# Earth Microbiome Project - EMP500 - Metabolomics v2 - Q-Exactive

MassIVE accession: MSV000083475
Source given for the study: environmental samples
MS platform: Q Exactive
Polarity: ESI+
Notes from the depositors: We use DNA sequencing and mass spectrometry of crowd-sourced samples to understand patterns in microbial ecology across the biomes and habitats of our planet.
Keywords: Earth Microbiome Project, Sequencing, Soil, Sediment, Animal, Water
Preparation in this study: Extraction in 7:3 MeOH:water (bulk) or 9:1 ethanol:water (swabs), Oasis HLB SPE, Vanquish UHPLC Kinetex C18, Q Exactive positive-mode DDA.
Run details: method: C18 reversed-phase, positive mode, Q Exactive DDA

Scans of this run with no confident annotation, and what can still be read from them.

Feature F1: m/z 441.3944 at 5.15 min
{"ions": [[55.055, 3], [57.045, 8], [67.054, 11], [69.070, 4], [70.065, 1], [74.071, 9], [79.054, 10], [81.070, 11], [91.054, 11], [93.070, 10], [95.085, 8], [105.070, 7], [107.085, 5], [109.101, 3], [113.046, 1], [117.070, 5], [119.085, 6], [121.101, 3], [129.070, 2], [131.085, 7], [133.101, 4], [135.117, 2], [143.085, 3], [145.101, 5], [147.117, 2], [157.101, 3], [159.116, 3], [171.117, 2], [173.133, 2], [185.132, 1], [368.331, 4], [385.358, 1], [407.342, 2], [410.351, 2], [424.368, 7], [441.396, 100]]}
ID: Ion C27H53O4+, likely [M+H]+ of C27H52O4; structure open. A better scan would help confirm this.

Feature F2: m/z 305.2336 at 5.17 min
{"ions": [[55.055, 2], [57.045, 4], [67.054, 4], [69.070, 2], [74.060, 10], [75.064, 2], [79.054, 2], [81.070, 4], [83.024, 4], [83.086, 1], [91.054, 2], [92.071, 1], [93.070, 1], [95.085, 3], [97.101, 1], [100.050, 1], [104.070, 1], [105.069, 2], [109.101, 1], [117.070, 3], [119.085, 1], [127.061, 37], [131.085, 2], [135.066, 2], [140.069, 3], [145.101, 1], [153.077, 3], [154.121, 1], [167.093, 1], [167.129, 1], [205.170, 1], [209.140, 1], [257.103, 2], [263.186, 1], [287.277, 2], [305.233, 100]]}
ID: Small ions: 153.077 C6H9N4O+, 95.085 C7H11+, 91.054 C7H7+, 83.024 C3H3N2O+, 81.070 C6H9+, 74.060 C3H8NO+, 67.054 C5H7+, 57.045 C2H5N2+. Tentative formulas, best first: C17H29N4O+, score 0.38. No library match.

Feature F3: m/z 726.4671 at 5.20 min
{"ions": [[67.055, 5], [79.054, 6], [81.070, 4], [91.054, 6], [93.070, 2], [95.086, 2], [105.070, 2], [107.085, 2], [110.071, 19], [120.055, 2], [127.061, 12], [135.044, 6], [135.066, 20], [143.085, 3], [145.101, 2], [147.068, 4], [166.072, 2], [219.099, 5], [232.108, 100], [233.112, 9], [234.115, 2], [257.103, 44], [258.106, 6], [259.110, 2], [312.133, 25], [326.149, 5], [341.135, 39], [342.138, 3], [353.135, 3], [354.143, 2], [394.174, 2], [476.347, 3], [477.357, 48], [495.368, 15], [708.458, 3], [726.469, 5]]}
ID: Small ions: 135.066 C6H7N4+, 110.071 C5H8N3+, 91.054 C7H7+, 79.054 C6H7+. No formula scored well. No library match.

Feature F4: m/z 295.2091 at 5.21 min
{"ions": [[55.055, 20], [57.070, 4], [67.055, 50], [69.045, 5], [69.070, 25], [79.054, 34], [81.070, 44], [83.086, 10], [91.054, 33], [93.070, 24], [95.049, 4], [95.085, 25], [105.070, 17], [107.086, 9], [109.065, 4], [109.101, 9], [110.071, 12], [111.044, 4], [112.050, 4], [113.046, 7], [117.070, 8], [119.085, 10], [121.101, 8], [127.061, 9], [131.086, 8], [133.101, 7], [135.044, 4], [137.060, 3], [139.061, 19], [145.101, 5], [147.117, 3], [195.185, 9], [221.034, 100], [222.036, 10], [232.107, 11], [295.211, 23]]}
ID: Small ions: 105.070 C8H9+, 95.085 C7H11+, 93.070 C7H9+, 91.054 C7H7+, 81.070 C6H9+, 79.054 C6H7+, 69.070 C5H9+, 67.055 C5H7+. No formula scored well. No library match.

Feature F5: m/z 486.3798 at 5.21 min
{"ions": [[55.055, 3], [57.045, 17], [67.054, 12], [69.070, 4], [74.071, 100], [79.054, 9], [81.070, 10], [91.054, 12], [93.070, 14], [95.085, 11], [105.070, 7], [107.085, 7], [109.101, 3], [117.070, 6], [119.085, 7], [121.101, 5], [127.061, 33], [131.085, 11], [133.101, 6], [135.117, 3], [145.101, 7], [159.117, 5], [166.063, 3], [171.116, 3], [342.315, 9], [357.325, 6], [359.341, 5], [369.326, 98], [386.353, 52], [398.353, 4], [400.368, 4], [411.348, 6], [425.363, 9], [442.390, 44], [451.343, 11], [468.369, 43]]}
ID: Mass differences fit H2O to 468.369, H2O + NH3 to 451.343, CO2 to 442.390. Tentative formulas, best first: C28H48N5O2+, score 0.90. The first would be C28H47N5O2 as [M+H]+. Assuming C28H48N5O2+: main product ions: 468.369 C28H46N5O+, 442.390 C27H48N5+, 386.353 C25H44N3+, 369.326 C25H41N2+. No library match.

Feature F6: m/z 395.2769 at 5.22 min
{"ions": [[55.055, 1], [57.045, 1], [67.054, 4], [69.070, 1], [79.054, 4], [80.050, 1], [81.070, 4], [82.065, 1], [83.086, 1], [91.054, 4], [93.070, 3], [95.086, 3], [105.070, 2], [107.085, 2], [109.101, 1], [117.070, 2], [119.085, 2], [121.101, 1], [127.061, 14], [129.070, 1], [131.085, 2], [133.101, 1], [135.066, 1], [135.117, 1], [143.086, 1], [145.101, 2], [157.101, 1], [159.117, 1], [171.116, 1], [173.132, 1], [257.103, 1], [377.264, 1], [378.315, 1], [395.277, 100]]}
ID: Small ions: 131.085 C10H11+, 105.070 C8H9+, 95.086 C7H11+, 93.070 C7H9+, 91.054 C7H7+, 81.070 C6H9+, 79.054 C6H7+, 67.054 C5H7+. Tentative formulas, best first: C19H35N6O3+, score 0.35. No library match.

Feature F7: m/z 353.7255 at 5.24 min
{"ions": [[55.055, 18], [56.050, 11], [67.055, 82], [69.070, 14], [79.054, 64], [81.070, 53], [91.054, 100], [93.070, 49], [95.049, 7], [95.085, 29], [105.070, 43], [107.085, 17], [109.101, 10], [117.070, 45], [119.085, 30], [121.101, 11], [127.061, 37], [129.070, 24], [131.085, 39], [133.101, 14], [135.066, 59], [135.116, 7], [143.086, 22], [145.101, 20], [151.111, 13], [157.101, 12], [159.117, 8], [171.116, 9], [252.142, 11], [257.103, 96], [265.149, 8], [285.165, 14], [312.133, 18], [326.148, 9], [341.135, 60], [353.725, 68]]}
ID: Small ions: 135.066 C6H7N4+, 117.070 C9H9+, 105.070 C8H9+, 93.070 C7H9+, 91.054 C7H7+, 81.070 C6H9+, 79.054 C6H7+, 67.055 C5H7+. No formula scored well. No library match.

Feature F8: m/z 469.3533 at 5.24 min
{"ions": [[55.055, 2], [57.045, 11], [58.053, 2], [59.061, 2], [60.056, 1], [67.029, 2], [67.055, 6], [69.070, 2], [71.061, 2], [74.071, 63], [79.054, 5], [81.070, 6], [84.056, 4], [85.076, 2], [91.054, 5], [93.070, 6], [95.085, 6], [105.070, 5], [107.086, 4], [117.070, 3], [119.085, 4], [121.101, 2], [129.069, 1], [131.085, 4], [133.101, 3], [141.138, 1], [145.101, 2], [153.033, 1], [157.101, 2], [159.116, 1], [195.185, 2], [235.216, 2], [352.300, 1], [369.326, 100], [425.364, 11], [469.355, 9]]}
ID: Mass differences fit CO2 to 425.364. Small ions: 95.085 C7H11+, 93.070 C7H9+, 81.070 C6H9+, 79.054 C6H7+, 74.071 C2H8N3+, 67.055 C5H7+. Tentative formulas, best first: C28H45N4O2+, score 0.28. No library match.

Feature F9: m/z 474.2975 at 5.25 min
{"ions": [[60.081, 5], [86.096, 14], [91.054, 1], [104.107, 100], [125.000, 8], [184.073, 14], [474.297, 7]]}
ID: Fragment formulas: 184.073 C5H15NO4P+, 125.000 C2H6O4P+, 104.107 C5H14NO+, 86.096 C5H12N+. Ion formula probably C24H45NO6P+. Likely class: Glycerophospholipids.

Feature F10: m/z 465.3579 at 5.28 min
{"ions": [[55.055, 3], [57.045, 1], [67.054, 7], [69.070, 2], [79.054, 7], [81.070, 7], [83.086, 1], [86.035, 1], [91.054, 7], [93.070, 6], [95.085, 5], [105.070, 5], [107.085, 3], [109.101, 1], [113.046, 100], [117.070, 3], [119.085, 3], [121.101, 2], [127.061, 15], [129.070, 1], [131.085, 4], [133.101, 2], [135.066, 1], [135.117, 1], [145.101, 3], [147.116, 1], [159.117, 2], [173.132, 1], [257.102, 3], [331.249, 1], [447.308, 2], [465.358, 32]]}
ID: Small ions: 93.070 C7H9+, 91.054 C7H7+, 81.070 C6H9+, 79.054 C6H7+, 67.054 C5H7+. Tentative formulas, best first: C29H45N4O+, score 0.14. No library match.

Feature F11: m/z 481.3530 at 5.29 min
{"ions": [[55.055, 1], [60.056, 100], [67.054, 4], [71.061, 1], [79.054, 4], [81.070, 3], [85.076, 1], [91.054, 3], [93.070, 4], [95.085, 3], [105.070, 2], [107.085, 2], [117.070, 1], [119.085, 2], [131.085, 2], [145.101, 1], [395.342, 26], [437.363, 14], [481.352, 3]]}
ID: Mass differences fit CO2 to 437.363. Tentative formulas, best first: C29H45N4O2+, score 0.59. The first would be C29H44N4O2 as [M+H]+. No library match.

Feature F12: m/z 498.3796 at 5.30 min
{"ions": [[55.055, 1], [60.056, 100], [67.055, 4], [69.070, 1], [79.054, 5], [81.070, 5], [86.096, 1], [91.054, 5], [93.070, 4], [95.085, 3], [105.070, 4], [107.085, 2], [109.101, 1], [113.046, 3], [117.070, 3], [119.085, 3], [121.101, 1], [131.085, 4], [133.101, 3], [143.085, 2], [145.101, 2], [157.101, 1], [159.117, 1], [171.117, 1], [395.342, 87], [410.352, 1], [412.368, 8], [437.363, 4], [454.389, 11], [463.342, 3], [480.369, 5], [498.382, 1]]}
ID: Mass differences fit CO2 to 454.389. No formula scored well. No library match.

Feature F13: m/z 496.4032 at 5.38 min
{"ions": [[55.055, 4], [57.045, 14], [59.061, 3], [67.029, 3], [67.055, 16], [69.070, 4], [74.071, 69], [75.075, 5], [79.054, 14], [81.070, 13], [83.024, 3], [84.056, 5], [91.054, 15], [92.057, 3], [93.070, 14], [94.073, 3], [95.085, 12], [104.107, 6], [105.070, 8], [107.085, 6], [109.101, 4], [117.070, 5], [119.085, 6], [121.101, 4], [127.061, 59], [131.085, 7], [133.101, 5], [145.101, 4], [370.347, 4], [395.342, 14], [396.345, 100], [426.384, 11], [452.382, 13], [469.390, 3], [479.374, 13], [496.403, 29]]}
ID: Small ions: 105.070 C8H9+, 95.085 C7H11+, 93.070 C7H9+, 91.054 C7H7+, 81.070 C6H9+, 79.054 C6H7+, 74.071 C2H8N3+, 67.055 C5H7+. No formula scored well. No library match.

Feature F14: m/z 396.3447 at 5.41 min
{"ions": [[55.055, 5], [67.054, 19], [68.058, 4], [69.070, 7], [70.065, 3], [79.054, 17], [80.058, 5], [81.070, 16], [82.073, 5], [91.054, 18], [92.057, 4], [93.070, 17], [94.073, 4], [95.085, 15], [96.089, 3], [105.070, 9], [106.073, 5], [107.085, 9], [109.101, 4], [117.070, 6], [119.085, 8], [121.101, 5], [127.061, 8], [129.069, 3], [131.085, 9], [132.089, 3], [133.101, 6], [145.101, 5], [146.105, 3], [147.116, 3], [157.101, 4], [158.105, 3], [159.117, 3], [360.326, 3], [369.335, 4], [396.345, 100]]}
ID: Mass differences fit HCN to 369.335. Small ions: 107.085 C8H11+, 105.070 C8H9+, 95.085 C7H11+, 93.070 C7H9+, 91.054 C7H7+, 81.070 C6H9+, 79.054 C6H7+, 67.054 C5H7+. No formula scored well. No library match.

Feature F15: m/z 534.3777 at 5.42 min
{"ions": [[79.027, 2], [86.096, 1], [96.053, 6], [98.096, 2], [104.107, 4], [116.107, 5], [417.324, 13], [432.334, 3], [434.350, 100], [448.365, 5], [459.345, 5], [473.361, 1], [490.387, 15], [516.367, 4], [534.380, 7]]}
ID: Mass differences fit CO2 to 490.387. Ion formula probably C31H52NO6+. A better scan would help confirm this.

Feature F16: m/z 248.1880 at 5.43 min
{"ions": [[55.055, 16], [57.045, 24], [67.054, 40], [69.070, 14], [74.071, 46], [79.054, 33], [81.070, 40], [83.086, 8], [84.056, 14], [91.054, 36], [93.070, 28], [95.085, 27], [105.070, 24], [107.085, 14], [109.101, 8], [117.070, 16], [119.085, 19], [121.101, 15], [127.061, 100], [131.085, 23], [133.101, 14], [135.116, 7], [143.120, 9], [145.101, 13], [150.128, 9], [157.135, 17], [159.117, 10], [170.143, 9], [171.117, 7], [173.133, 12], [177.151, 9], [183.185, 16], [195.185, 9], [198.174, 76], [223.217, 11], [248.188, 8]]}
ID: Small ions: 173.133 C13H17+, 84.056 C3H6N3+, 83.086 C6H11+, 74.071 C2H8N3+, 69.070 C5H9+, 57.045 C2H5N2+. No formula scored well. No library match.
